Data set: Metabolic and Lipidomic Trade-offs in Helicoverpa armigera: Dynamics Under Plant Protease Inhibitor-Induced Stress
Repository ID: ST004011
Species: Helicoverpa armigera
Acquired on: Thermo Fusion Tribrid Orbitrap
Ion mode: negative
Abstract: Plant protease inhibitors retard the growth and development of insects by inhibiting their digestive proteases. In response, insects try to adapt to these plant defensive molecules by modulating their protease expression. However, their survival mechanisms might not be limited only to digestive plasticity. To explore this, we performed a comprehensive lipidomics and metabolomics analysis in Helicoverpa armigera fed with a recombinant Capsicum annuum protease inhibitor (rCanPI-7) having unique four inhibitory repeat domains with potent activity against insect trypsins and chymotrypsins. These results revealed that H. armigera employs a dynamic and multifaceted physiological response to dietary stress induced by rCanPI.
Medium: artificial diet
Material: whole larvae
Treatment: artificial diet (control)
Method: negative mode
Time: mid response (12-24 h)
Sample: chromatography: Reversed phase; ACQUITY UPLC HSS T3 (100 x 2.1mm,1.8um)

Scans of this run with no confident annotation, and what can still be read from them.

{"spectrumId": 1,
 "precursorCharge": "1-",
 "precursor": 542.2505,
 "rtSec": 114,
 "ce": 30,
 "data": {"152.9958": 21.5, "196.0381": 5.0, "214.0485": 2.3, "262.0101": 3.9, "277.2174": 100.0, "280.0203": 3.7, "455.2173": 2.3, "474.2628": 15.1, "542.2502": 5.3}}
Likely the lipid LPE 18:3 (C23H42NO7P, [M-H+HCOONa]-). Another ion of the same compound would help confirm this.

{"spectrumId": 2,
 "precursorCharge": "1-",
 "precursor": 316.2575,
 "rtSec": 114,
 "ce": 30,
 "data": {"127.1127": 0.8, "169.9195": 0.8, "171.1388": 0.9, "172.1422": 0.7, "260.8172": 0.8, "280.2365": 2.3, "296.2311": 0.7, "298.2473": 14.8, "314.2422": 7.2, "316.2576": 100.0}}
Losses from the precursor: H2O to 298.2473, 2 H2O to 280.2365. The ion is C18H35O4-. What was isolated is the M+1 isotope of that ion.

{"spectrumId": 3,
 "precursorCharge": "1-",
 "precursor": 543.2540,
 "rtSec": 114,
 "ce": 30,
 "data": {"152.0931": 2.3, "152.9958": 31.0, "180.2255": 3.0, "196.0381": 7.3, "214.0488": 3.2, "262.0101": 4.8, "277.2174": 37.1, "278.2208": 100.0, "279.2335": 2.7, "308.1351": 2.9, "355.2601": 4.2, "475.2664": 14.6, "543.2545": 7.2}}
No annotation.

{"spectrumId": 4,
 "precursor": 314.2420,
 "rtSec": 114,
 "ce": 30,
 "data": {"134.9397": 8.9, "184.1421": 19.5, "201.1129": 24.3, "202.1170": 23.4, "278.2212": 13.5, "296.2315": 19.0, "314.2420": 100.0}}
Losses from the precursor: H2O to 296.2315, 2 H2O to 278.2212. The ion is C18H33O4-. What was isolated is the M+1 isotope of that ion.

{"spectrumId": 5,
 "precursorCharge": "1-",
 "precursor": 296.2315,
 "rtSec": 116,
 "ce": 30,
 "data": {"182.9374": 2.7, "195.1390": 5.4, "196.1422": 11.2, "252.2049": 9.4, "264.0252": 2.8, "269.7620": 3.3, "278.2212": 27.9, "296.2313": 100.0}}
Losses from the precursor: H2O to 278.2212. The ion is C18H31O3-. What was isolated is the M+1 isotope of that ion.

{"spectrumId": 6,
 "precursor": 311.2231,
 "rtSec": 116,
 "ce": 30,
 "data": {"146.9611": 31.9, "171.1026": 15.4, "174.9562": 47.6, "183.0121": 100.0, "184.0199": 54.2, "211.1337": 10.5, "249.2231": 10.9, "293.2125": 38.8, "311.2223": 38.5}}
Losses from the precursor: H2O to 293.2125. The ion is C18H31O4-. The spectrum may be mixed.

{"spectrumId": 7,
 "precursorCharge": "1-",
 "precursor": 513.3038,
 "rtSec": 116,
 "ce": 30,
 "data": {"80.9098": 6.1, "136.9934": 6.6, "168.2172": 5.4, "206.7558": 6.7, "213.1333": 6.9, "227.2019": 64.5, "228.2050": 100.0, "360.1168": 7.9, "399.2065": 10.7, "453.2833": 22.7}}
Losses from the precursor: C2H4O2 to 453.2833. The ion is C23H47NO9P-. What was isolated is the M+1 isotope of that ion.

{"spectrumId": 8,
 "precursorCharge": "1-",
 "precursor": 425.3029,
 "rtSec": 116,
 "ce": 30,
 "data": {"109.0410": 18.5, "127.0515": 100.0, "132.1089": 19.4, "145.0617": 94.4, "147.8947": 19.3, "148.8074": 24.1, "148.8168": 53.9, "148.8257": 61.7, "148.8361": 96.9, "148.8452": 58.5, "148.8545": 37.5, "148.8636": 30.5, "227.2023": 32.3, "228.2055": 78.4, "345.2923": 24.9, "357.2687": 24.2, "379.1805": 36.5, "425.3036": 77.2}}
C23H41N2O5-; most likely C23H42N2O5 as [M-H]-. No structure assigned. Some main peaks are unassigned, so the spectrum may be mixed.
